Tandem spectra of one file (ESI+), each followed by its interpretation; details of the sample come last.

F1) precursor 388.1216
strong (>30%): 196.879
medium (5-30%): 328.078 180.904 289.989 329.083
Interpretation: Ion formula C14H23NNaO10+; adduct and structure open. Another ion of the same compound would help confirm this. Some main peaks are unassigned, so the spectrum may be mixed. RT 0.2 min.

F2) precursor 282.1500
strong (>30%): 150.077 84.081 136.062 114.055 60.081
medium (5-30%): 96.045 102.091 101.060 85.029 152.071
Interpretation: By mass alone: 152.071 C8H10NO2+, 150.077 C6H8N5+, 136.062 C5H6N5+, 102.091 C5H12NO+, 101.060 C5H9O2+, 96.045 C5H6NO+, 85.029 C4H5O2+, 84.081 C5H10N+, 60.081 C3H10N+. RT 0.3 min.

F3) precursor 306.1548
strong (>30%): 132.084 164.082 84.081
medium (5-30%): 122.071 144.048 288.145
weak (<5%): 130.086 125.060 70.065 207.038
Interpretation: Ion formula probably C13H24NO7+. Another ion of the same compound would help confirm this. Some main peaks are unassigned, so the spectrum may be mixed. RT 0.4 min.

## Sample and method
Species: Mus musculus
Instrument: Q Exactive
Sleep: ad libitum
Material: stool
Method: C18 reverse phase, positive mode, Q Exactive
Treatment: BBS (control)
Extract: methanol-water (1:1)
Latitude and longitude as deposited: 42.06 N, 87.67 W
Time: surgery
Strain: C57BL/6N
Data set: ONR Primary - Stool
